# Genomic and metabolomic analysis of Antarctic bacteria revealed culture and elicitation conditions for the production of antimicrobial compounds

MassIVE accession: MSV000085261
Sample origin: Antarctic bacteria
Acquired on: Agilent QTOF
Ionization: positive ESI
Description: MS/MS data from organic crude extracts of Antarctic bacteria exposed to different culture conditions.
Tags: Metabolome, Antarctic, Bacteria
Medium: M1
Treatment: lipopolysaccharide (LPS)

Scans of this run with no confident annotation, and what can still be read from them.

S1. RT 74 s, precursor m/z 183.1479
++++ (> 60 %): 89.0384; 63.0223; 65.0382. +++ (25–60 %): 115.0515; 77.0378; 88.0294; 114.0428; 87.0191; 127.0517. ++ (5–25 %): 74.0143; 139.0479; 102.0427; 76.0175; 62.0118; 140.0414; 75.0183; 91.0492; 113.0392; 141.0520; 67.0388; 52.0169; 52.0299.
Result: C10H19N2O+; most likely C10H18N2O as [M+H]+. No structure assigned. A better scan would help confirm this.
Fragment ions: 89.0384 C7H5+ (loss of C3H14N2O); 77.0378 C6H5+ (loss of C4H14N2O); 65.0382 C5H5+ (loss of C5H14N2O); 63.0223 C5H3+ (loss of C5H16N2O); 52.0169 C3H2N+ (loss of C7H17NO)

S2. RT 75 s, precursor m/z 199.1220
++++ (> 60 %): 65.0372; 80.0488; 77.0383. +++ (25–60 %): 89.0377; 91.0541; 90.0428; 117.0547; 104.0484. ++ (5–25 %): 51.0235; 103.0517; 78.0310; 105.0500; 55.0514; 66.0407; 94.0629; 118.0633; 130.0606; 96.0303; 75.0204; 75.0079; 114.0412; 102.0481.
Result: C13H15N2+; most likely C13H14N2 as [M+H]+. No structure assigned.
Fragment ions: 118.0633 C8H8N+ (loss of C5H7N); 104.0484 C7H6N+ (loss of C6H9N); 91.0541 C7H7+ (loss of C6H8N2); 89.0377 C7H5+ (loss of C6H10N2); 80.0488 C5H6N+ (loss of C8H9N); 77.0383 C6H5+ (loss of C7H10N2); 65.0372 C5H5+ (loss of C8H10N2); 51.0235 C4H3+ (loss of C9H12N2)

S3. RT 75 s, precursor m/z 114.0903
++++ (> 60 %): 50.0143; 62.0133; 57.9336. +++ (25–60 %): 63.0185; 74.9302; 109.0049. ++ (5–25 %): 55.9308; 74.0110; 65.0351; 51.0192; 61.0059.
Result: Tentative composition C6H12NO+. A better scan would help confirm this. Some main peaks are unassigned, so the spectrum may be mixed.
